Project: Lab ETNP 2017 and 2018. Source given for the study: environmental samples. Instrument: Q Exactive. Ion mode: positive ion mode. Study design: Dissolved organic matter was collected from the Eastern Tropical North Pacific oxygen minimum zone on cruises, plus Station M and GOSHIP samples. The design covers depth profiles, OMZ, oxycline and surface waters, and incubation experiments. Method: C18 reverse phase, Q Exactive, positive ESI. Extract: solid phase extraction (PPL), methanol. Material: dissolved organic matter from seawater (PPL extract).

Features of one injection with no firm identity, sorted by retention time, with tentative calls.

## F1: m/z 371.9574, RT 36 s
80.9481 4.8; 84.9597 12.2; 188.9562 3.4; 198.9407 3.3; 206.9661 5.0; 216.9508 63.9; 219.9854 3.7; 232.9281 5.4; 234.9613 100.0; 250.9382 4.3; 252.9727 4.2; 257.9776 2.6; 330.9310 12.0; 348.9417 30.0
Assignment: Likely inorganic or metal-containing ion.

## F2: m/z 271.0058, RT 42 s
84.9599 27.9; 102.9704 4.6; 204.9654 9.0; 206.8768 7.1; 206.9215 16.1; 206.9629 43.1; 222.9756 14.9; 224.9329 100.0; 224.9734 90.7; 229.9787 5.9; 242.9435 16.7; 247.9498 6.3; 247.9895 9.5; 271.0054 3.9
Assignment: Likely inorganic or metal-containing ion.

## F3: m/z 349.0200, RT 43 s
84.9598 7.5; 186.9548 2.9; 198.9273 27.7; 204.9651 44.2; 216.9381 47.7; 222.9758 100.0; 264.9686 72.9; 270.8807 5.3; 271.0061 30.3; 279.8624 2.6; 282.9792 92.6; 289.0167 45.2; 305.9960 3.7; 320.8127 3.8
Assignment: Likely inorganic or metal-containing ion.

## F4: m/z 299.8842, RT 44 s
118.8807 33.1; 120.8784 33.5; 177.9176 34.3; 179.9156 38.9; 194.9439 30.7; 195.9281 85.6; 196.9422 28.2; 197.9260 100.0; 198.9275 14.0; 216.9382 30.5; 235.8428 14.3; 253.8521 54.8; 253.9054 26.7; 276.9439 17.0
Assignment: Likely inorganic or metal-containing ion.

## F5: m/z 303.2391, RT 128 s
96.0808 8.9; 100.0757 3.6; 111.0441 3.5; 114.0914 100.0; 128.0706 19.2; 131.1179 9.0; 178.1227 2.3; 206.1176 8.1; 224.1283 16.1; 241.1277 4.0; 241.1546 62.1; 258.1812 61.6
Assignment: Losses from the precursor: C2H7N to 258.1812. Small ions: 131.1179 C6H15N2O+, 128.0706 C6H10NO2+, 114.0914 C6H12NO+, 96.0808 C6H10N+. Ranked ion formulas (unconfirmed): C14H31N4O3+ 0.39. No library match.

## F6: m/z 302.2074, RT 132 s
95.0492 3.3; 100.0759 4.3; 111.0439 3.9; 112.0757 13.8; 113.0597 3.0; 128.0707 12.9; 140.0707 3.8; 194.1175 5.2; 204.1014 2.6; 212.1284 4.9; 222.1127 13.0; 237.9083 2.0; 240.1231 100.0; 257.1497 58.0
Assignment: Best ion formula, uncertain: C14H28N3O4+. This spectrum alone may not be enough to confirm it.

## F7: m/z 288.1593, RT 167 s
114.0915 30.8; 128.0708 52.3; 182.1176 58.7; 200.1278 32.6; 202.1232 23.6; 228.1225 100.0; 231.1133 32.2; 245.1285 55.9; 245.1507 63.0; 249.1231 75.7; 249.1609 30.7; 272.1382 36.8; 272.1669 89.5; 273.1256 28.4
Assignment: Ion C17H22NO3+, likely [M+H]+ of C17H21NO3; structure open.

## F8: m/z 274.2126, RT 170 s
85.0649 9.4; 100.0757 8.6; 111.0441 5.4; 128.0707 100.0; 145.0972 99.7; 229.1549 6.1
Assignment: Best ion formula, uncertain: C13H28N3O3+. This ion alone may not settle the call.
Peak assignments: 229.1549 = C11H21N2O3+ (loss of C2H7N); 145.0972 = C6H13N2O2+; 128.0707 = C6H10NO2+; 111.0441 = C6H7O2+; 100.0757 = C5H10NO+; 85.0649 = C5H9O+

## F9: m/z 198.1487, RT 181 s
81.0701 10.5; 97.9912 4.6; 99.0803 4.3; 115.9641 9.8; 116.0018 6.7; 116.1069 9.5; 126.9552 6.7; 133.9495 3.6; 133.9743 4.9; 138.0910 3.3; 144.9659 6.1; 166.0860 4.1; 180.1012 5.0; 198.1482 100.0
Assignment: Ion formula C11H20NO2+; adduct and structure open.

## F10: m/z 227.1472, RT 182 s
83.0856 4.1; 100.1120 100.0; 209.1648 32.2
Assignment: Ion formula C12H20NO3+; adduct and structure open. What was isolated is the M+1 isotope of that ion.

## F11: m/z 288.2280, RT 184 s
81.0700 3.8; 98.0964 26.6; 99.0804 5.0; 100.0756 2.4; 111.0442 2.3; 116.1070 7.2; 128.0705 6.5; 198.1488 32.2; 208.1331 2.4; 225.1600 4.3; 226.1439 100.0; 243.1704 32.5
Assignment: Losses from the precursor: C2H7N to 243.1704. Ranked ion formulas (unconfirmed): C14H30N3O3+ 0.56. The first would be C14H29N3O3 as [M+H]+. If C14H30N3O3+: fragment formulas: 243.1704 C12H23N2O3+, 225.1600 C12H21N2O2+, 198.1488 C11H20NO2+, 128.0705 C6H10NO2+, 116.1070 C6H14NO+, 99.0804 C6H11O+, 98.0964 C6H12N+. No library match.

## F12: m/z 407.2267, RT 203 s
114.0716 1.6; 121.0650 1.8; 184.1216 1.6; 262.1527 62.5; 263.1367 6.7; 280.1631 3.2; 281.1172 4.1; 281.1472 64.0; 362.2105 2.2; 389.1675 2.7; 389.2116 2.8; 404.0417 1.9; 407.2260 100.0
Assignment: Ion C18H32N4NaO5+, likely [M+Na]+ of C18H32N4O5; structure open. This ion alone may not settle the call.
Peak assignments: 407.2260 = C18H32N4NaO5+ (precursor); 281.1472 = C12H22N2NaO4+; 280.1631 = C12H23N3NaO3+; 263.1367 = C12H20N2NaO3+; 262.1527 = C12H21N3NaO2+

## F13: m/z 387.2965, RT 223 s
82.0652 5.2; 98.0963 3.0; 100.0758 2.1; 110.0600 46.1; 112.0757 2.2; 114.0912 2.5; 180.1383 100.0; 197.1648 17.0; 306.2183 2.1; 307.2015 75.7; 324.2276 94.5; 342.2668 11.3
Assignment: Small ions: 110.0600 C6H8NO+, 82.0652 C5H8N+. Ranked ion formulas (unconfirmed): C19H39N4O4+ 0.35. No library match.

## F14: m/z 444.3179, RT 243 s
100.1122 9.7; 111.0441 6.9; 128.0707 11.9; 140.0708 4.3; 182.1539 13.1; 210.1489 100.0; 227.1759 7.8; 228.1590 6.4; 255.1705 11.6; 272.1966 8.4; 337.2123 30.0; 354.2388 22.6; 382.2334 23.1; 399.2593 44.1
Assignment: Losses from the precursor: C2H7N to 399.2593. Small ions: 128.0707 C6H10NO2+, 111.0441 C6H7O2+, 100.1122 C6H14N+. No formula scored well. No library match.

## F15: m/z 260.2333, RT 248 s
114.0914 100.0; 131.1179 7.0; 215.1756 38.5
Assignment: Ion C13H30N3O2+, likely [M+NH4]+ of C13H26N2O2; structure open.
Peak assignments: 215.1756 = C11H23N2O2+ (loss of C2H7N); 131.1179 = C6H15N2O+; 114.0914 = C6H12NO+

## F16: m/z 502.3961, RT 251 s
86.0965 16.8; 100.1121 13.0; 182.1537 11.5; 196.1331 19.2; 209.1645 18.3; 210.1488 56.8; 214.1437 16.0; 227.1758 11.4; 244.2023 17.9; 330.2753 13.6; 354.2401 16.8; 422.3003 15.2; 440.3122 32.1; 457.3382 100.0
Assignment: Losses from the precursor: C2H7N to 457.3382. Small ions: 100.1121 C6H14N+, 86.0965 C5H12N+. Commonly read as 86.0965 (leucine or isoleucine immonium), though other structures fit. No formula scored well. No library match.

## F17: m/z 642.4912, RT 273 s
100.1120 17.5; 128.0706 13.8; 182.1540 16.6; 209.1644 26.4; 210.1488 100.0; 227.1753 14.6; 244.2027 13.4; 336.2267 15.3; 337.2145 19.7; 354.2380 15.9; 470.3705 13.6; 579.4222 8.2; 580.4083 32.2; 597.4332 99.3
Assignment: Losses from the precursor: C2H7N to 597.4332. Small ions: 128.0706 C6H10NO2+, 100.1120 C6H14N+. No formula scored well. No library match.

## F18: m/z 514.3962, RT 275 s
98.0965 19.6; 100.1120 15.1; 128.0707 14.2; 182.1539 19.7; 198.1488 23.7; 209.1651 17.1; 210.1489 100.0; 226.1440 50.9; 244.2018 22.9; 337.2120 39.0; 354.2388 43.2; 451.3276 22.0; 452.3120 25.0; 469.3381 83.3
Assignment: Losses from the precursor: C2H7N to 469.3381. Small ions: 128.0707 C6H10NO2+, 100.1120 C6H14N+, 98.0965 C6H12N+. No formula scored well. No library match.

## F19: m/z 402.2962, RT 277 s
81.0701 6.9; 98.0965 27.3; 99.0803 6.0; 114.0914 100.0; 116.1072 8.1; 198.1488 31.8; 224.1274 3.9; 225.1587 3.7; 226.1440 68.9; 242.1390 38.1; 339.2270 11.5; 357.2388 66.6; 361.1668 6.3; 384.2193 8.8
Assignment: Best ion formula, uncertain: C20H40N3O5+.
Peak assignments: 357.2388 = C18H33N2O5+ (loss of C2H7N); 339.2270 = C18H31N2O4+ (loss of C2H9NO); 242.1390 = C12H20NO4+; 226.1440 = C12H20NO3+; 198.1488 = C11H20NO2+; 116.1072 = C6H14NO+; 114.0914 = C6H12NO+; 99.0803 = C6H11O+; 98.0965 = C6H12N+; 81.0701 = C6H9+

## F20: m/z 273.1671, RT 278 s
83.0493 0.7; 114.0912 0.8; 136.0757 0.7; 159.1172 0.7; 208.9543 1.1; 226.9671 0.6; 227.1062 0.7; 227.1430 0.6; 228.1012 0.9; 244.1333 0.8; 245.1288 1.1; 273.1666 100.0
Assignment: Best ion formula, uncertain: C12H26NaO5+. This ion alone may not settle the call.

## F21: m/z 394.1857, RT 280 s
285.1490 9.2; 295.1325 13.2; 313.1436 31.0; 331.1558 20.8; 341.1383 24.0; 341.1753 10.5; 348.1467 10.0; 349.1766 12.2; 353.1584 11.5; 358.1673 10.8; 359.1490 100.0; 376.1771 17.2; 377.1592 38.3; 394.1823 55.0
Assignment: Losses from the precursor: NH3 to 377.1592, H2O + NH3 to 359.1490. Ranked ion formulas (unconfirmed): C20H28NO7+ 0.91. If C20H28NO7+: main product ions: 377.1592 C20H25O7+, 359.1490 C20H23O6+, 341.1383 C20H21O5+, 313.1436 C19H21O4+, 295.1325 C19H19O3+, 285.1490 C18H21O3+. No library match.

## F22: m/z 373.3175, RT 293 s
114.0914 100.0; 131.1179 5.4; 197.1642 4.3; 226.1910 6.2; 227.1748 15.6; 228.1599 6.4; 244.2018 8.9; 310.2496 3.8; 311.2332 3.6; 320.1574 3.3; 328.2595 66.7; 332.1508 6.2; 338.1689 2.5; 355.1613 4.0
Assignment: Losses from the precursor: C2H7N to 328.2595. Small ions: 131.1179 C6H15N2O+, 114.0914 C6H12NO+. Ranked ion formulas (unconfirmed): C19H41N4O3+ 0.37. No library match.

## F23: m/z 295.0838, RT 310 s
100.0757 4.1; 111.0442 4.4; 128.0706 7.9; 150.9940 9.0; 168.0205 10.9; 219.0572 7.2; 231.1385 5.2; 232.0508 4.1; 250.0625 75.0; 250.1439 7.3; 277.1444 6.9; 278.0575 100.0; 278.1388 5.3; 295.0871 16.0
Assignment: Losses from the precursor: NH3 to 278.0575, CH3NO to 250.0625. Small ions: 128.0706 C6H10NO2+. Ranked ion formulas (unconfirmed): C14H16ClN2O3+ 0.37; C13H16N2O4P+ 0.13; C10H16N4NaO3S+ 0.11. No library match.

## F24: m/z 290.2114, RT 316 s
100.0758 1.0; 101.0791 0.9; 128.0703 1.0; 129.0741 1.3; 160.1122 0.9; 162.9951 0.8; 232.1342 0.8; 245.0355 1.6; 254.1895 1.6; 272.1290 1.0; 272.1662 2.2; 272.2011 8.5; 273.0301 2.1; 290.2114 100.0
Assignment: Ion C18H28NO2+, likely [M+H]+ of C18H27NO2; structure open.
Peak assignments: 290.2114 = C18H28NO2+ (precursor); 272.2011 = C18H26NO+ (loss of H2O); 254.1895 = C18H24N+ (loss of 2 H2O); 232.1342 = C14H18NO2+ (loss of C4H10); 160.1122 = C11H14N+; 128.0703 = C6H10NO2+; 100.0758 = C5H10NO+

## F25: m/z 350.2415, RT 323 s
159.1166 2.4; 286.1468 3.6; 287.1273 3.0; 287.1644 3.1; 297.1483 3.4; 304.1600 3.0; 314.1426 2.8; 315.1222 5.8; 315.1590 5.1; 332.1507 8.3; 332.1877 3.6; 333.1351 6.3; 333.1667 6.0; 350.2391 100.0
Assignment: No formula scored well. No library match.

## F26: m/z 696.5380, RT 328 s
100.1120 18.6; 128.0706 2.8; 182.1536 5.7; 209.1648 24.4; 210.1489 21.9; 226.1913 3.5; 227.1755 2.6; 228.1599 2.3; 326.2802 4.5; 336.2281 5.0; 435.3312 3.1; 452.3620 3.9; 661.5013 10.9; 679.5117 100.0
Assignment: [M+NH4]+ of C36H66N6O6; best candidate, uncertain: O=C1CCCCC(=O)NCCCCCCNC(=O)CCCCC(=O)NCCCCCCNC(=O)CCCCC(=O)NCCCCCCN1.
Possible structures for C36H66N6O6 [M+NH4]+ (probability): O=C1CCCCC(=O)NCCCCCCNC(=O)CCCCC(=O)NCCCCCCNC(=O)CCCCC(=O)NCCCCCCN1 0.57; not listed 0.43
Peak assignments: 679.5117 = C36H67N6O6+ (loss of NH3); 661.5013 = C36H65N6O5+ (loss of H2O + NH3); 336.2281 = C18H30N3O3+; 326.2802 = C18H36N3O2+; 210.1489 = C12H20NO2+; 209.1648 = C12H21N2O+; 182.1536 = C11H20NO+; 100.1120 = C6H14N+

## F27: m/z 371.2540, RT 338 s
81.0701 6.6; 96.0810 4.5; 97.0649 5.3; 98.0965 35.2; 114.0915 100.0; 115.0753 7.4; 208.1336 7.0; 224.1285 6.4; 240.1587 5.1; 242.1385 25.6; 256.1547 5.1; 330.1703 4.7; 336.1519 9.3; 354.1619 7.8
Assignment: Ion C19H35N2O5+, likely [M+H]+ of C19H34N2O5; structure open.
Peak assignments: 256.1547 = C13H22NO4+; 242.1385 = C12H20NO4+; 240.1587 = C13H22NO3+; 224.1285 = C12H18NO3+; 208.1336 = C12H18NO2+; 115.0753 = C6H11O2+; 114.0915 = C6H12NO+; 98.0965 = C6H12N+; 97.0649 = C6H9O+; 96.0810 = C6H10N+; 81.0701 = C6H9+

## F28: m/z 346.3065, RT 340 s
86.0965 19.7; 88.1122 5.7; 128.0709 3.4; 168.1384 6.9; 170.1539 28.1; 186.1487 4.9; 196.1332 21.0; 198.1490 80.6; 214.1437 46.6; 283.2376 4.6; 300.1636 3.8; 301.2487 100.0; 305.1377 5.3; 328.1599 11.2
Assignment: Losses from the precursor: C2H7N to 301.2487. Small ions: 170.1539 C10H20NO+, 168.1384 C10H18NO+, 88.1122 C5H14N+, 86.0965 C5H12N+. Commonly read as 86.0965 (leucine or isoleucine immonium), though other structures fit. No formula scored well. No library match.

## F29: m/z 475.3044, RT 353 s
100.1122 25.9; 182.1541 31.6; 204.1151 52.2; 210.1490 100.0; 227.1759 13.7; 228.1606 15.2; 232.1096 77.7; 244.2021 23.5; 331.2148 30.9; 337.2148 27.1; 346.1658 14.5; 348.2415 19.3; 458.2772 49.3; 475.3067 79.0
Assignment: Losses from the precursor: NH3 to 458.2772. Small ions: 100.1122 C6H14N+. Ranked ion formulas (unconfirmed): C27H40N4NaO2+ 0.41; C24H44KN4O3+ 0.15. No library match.
